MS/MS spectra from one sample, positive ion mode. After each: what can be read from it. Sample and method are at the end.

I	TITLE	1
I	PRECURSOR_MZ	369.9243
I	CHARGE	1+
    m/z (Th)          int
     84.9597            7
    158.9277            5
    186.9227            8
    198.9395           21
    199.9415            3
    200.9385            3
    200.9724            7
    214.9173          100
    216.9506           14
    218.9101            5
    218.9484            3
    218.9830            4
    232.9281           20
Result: Reads as inorganic or metal-containing ion. RT 1.1 min.

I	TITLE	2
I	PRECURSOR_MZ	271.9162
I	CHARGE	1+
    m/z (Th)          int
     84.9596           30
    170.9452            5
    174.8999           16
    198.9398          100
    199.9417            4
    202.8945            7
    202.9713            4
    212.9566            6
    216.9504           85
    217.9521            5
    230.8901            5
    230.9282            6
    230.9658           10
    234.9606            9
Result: Reads as inorganic or metal-containing ion. RT 1.1 min.

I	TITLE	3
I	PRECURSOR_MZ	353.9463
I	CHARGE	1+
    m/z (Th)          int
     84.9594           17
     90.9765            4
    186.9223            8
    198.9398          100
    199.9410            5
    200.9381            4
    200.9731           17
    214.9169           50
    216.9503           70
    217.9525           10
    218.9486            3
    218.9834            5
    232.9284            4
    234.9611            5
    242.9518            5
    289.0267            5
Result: Reads as inorganic or metal-containing ion. RT 1.1 min.

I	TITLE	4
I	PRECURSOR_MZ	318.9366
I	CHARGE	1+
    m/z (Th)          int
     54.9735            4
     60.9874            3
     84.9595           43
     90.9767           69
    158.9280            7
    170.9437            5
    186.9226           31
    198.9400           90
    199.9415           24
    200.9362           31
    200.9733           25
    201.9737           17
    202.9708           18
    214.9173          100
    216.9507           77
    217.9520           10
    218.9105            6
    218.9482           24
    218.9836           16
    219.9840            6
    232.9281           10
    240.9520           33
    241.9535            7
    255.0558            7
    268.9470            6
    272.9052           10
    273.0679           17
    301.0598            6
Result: Reads as inorganic or metal-containing ion. RT 1.1 min.

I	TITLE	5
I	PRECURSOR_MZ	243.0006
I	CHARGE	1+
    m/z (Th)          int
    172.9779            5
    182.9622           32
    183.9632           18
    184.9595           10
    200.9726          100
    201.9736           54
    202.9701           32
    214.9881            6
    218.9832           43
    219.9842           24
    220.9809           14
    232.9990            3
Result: Reads as inorganic or metal-containing ion. RT 1.1 min.

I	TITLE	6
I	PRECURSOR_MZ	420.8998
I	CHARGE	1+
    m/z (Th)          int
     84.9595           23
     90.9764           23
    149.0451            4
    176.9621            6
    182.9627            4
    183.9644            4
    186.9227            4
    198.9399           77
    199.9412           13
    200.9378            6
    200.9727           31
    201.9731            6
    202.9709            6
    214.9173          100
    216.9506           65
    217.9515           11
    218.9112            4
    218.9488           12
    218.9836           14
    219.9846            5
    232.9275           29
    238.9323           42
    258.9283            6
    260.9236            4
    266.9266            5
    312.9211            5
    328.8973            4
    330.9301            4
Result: Reads as inorganic or metal-containing ion. RT 1.2 min.

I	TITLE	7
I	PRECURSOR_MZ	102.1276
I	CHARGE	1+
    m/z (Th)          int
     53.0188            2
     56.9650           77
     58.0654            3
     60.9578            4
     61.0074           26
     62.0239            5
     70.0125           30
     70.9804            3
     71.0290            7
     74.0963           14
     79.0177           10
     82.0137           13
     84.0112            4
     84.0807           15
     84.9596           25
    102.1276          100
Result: The ion is C6H16N+. Much of the strong signal is not assigned to this ion. RT 1.2 min.

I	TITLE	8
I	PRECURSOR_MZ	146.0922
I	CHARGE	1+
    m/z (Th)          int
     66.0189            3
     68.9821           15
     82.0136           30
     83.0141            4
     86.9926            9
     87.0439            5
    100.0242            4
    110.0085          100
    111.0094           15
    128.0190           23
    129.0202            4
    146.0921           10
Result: C5H12N3O2+; most likely C5H11N3O2 as [M+H]+. No structure assigned. Much of the strong signal is not assigned to this ion. RT 1.2 min.

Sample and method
Organisms in the study include: Aspergillaceae sp., Meruliaceae sp.
Acquired on: Q Exactive Plus
Study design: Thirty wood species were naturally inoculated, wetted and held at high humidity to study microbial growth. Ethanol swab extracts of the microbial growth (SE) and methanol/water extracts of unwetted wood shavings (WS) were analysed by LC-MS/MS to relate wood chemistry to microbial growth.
This injection: extract: 50/50 methanol/water; material: unwetted wood shavings
Title: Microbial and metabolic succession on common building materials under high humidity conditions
Tags: metabolomics, built environment, wood
